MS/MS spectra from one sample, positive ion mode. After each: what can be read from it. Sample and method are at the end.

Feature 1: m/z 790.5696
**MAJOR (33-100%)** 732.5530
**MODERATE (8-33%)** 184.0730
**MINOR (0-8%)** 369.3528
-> Ion formula probably C46H81NO7P+. This scan alone may not settle the call. Much of the strong signal is not assigned to this ion. It comes off at 363 s.

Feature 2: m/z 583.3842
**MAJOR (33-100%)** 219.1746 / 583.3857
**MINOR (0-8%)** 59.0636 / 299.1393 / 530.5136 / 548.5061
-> Tentative formulas, best first: C33H51N4O5+, score 0.12. It comes off at 339 s.

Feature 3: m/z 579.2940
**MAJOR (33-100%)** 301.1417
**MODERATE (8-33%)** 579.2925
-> Ion formula probably C32H44NaO8+. This scan alone may not settle the call. Confidence 0.80. It comes off at 503 s.

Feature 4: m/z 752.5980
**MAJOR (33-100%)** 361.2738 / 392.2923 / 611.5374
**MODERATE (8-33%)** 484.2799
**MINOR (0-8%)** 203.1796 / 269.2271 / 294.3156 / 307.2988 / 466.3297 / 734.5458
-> Tentative formulas, best first: C51H78NO3+, score 0.33; C44H83NO6P+, score 0.32. It comes off at 439 s.

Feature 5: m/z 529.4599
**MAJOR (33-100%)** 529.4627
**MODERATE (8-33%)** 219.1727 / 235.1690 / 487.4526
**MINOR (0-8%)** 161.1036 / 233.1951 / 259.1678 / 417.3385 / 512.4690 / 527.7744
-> Ion formula probably C35H61O3+. Confidence 0.66. It comes off at 438 s.
Assigned peaks: 219.1727: C15H23O+; 235.1690: C15H23O2+; 259.1678: C17H23O2+; 417.3385: C27H45O3+; 487.4526: C33H59O2+; 529.4627: C35H61O3+ (precursor)
Ranked candidates for C35H60O3 [M+H]+: CCCCCCCCCCCCCCCCCCOC(=O)C=Cc1cc(C(C)(C)C)c(O)c(C(C)(C)C)c1 (0.12); not listed (0.88)

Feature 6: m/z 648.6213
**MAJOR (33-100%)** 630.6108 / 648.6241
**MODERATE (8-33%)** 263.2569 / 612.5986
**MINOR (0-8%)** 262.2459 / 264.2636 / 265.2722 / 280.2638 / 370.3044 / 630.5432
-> Ion formula probably C42H80NO3+. The selected precursor is its M+2 isotope peak. It comes off at 488 s.

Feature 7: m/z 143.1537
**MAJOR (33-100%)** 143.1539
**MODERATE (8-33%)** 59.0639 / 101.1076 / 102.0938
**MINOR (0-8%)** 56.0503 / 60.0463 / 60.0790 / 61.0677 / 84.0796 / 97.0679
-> Ion C8H19N2+, likely [M+H]+ of C8H18N2; structure open. It comes off at 486 s.

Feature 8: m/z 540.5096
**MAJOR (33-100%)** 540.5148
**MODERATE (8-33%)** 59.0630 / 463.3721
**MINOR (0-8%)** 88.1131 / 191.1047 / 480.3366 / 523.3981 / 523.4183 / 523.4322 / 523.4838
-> Neutral losses: NH3 to 523.4838. Low-mass fragments fit 88.1131 C5H14N+. It comes off at 329 s.

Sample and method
Sample metadata: run type: pooled QC; method: reversed-phase LC-MS positive mode QTOF
Dataset: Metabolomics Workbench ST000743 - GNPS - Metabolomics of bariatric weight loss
